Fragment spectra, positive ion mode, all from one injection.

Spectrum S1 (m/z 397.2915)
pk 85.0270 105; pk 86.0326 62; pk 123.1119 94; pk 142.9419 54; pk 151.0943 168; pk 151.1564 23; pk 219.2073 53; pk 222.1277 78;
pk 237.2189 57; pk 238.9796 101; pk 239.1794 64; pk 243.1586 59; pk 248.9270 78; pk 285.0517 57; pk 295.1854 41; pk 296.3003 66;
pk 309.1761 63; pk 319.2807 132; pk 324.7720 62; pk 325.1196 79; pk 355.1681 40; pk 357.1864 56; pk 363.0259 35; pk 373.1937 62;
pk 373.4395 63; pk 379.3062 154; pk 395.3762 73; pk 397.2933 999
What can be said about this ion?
Ion formula C21H42NaO5+; adduct and structure open. This ion alone may not settle the call. Retention time: 6.1 min.

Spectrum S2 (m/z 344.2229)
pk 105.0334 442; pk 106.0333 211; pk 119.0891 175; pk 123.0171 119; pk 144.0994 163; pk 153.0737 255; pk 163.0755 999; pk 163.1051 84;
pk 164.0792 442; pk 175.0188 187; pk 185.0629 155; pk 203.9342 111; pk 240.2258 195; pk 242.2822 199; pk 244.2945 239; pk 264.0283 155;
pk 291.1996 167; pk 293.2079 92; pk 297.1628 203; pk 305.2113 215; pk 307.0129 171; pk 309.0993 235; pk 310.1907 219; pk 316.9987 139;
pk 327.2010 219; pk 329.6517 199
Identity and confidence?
Best ion formula, uncertain: C21H30NO3+. Some main peaks are unassigned, so the spectrum may be mixed. Retention time: 6.2 min.

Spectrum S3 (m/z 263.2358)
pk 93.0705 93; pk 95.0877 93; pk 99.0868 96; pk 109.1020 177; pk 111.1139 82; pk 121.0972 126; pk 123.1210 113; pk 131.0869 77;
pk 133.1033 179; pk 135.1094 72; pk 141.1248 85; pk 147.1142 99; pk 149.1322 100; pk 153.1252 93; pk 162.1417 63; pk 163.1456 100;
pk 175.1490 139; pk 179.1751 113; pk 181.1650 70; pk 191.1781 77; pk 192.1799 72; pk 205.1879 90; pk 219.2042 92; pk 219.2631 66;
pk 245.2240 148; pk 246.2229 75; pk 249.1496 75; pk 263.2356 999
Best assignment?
Ion formula C18H31O+; adduct and structure open. Retention time: 6.2 min.

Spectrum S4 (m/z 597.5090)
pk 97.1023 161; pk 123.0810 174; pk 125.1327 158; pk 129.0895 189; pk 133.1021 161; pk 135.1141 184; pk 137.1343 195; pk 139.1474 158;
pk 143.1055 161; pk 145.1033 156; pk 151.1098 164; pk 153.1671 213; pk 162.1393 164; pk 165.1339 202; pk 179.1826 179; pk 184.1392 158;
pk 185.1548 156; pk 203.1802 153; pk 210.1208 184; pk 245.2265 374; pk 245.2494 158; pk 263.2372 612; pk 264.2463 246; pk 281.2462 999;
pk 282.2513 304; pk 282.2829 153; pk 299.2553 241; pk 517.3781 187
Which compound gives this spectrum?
Best ion formula, uncertain: C36H69O6+. Retention time: 6.3 min.
Peak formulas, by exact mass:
  299.2553 = C18H35O3+
  281.2462 = C18H33O2+
  263.2372 = C18H31O+
  245.2494 = C15H33O2+
  245.2265 = C18H29+
  203.1802 = C15H23+
  185.1548 = C11H21O2+
  143.1055 = C8H15O2+
  139.1474 = C10H19+
  133.1021 = C10H13+
  129.0895 = C7H13O2+
  125.1327 = C9H17+
  123.0810 = C8H11O+
  97.1023 = C7H13+

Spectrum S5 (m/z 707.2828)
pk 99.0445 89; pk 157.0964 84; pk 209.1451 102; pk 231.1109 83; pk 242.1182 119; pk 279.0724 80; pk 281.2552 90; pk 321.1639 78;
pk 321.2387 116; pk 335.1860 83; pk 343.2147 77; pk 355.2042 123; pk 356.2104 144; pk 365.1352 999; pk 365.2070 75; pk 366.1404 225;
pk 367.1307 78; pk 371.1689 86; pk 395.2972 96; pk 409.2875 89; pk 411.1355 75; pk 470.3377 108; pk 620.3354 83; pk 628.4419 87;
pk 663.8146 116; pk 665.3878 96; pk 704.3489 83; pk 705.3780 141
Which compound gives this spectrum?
[2M+Na]+ of C20H22O5; best candidate, uncertain: Di(propylene glycol) dibenzoate, CC(COCC(C)OC(=O)c1ccccc1)OC(=O)c1ccccc1. This ion alone may not settle the call. Retention time: 6.3 min.
Peak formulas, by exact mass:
  411.1355 = C28H20NaO2+
  365.2070 = C22H30NaO3+
  335.1860 = C19H27O5+
  279.0724 = C10H15O9+
  99.0445 = C5H7O2+

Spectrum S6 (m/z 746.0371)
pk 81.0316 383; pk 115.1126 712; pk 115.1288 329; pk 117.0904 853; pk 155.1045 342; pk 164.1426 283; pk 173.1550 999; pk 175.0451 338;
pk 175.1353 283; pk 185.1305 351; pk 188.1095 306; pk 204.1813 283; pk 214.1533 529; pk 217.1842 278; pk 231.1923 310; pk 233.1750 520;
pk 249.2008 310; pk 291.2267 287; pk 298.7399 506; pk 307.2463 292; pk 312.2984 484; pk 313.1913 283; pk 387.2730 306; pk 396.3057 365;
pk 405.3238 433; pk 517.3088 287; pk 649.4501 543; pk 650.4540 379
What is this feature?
Small ions: 173.1550 C10H21O2+, 115.1126 C7H15O+. Retention time: 6.4 min.

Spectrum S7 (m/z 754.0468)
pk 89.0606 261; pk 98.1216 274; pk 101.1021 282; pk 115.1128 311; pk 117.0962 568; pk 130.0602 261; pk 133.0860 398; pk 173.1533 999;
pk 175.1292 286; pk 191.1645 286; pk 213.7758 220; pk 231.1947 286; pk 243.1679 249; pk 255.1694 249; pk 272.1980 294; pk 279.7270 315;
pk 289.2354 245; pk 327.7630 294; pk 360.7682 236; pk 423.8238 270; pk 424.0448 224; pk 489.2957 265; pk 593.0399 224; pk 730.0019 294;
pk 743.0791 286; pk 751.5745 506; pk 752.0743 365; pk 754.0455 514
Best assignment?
Small ions: 115.1128 C7H15O+, 89.0606 C4H9O2+. Often a marker: 89.0606 (polyethylene glycol unit); isomers are possible. Retention time: 6.5 min.

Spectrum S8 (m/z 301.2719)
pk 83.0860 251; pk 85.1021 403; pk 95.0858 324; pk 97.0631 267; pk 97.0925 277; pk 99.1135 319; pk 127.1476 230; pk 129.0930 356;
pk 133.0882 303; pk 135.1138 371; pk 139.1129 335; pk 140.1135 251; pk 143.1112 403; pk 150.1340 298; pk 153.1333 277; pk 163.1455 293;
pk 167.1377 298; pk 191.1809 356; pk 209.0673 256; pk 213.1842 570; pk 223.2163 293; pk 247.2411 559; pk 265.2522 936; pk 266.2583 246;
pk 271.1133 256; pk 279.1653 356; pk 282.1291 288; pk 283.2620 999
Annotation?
Best ion formula, uncertain: C18H37O3+. Some main peaks are unassigned, so the spectrum may be mixed. Retention time: 6.6 min.

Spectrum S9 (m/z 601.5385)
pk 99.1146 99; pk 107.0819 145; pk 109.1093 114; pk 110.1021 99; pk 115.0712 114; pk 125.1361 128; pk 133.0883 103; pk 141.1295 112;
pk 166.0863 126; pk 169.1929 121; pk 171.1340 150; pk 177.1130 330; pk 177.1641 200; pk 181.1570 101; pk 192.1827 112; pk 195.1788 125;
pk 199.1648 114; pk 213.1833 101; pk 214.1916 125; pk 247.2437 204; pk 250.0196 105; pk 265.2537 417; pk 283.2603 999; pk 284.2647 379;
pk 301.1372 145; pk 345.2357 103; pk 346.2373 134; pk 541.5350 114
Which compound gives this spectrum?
Best ion formula, uncertain: C36H73O6+. Retention time: 6.6 min.
Peak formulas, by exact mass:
  283.2603 = C18H35O2+
  265.2537 = C18H33O+
  247.2437 = C18H31+
  213.1833 = C13H25O2+
  181.1570 = C12H21O+
  177.1641 = C13H21+

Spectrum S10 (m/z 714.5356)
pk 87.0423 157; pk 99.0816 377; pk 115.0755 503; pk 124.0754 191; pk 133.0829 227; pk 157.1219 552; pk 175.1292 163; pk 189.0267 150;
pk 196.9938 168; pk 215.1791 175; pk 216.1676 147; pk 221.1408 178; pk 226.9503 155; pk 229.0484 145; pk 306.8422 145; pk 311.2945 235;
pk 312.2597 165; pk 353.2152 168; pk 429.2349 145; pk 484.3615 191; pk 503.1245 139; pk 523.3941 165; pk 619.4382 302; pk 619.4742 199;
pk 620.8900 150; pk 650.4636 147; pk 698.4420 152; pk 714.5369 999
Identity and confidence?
Best ion formula, uncertain: C36H76NO12+. This ion alone may not settle the call. Retention time: 6.8 min.
Peak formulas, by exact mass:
  714.5369 = C36H76NO12+ precursor
  619.4742 = C34H67O9+ loss of C2H9NO3
  619.4382 = C33H63O10+ loss of C3H13NO2
  429.2349 = C18H37O11+
  353.2152 = C16H33O8+
  311.2945 = C20H39O2+
  229.0484 = C13H9O4+
  215.1791 = C16H23+
  196.9938 = C4H5O9+
  157.1219 = C9H17O2+
  124.0754 = C7H10NO+
  115.0755 = C6H11O2+
  99.0816 = C6H11O+

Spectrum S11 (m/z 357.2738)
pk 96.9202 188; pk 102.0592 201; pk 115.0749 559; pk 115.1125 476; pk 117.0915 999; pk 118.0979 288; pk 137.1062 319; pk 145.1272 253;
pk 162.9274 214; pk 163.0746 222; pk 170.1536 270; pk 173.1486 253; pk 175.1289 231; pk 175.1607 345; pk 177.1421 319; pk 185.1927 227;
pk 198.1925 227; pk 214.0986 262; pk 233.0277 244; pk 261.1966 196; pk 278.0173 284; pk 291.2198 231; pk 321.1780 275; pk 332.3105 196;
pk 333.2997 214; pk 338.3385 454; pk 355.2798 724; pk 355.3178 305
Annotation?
Small ions: 118.0979 C4H12N3O+. Retention time: 7.4 min.

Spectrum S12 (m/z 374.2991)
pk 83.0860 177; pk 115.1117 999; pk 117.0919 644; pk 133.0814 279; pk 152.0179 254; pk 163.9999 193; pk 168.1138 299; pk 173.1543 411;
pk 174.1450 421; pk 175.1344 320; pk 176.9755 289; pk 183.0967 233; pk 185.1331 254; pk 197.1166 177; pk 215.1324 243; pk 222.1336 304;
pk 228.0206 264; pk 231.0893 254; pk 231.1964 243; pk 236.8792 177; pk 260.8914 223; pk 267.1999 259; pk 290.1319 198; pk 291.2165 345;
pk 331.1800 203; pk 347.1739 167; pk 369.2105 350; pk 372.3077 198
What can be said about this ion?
Small ions: 117.0919 C6H13O2+, 83.0860 C6H11+. Retention time: 7.4 min.

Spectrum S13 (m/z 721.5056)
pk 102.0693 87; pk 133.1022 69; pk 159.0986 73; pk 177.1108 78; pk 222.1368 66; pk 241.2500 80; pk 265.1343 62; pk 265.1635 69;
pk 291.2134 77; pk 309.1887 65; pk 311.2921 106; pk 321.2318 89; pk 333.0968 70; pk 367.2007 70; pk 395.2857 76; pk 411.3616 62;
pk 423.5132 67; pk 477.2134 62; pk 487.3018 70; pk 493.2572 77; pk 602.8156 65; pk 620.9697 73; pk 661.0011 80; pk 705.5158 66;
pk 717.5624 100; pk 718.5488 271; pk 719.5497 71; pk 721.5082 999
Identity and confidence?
Best ion formula, uncertain: C36H74NaO12+. This ion alone may not settle the call. Retention time: 7.4 min.

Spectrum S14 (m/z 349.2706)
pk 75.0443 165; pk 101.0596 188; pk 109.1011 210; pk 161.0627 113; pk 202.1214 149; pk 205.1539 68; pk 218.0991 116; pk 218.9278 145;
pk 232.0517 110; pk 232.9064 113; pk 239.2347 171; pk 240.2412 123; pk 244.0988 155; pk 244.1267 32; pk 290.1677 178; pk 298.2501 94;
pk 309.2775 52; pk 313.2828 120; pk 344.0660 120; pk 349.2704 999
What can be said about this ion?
Small ions: 109.1011 C8H13+, 75.0443 C3H7O2+. Retention time: 7.5 min.

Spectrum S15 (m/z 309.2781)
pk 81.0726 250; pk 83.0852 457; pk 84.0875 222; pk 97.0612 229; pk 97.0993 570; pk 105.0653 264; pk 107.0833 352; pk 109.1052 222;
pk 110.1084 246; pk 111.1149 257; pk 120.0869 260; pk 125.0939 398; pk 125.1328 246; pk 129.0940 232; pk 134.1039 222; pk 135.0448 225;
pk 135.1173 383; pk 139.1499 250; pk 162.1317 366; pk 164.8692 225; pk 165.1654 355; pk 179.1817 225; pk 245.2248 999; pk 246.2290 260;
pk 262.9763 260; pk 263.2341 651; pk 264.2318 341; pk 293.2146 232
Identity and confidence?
Precursor loses C2H6O to 263.2341. Small ions: 135.1173 C10H15+, 125.1328 C9H17+, 83.0852 C6H11+. Retention time: 7.5 min.

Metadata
Organism or sample type: Homo sapiens
Acquired on: maXis
Method: C18 positive ESI, maXis Q-TOF
Clinical group: healthy
Material: skin swab, Armpit
Treatment: common beauty products applied
Time: week 4
Dataset: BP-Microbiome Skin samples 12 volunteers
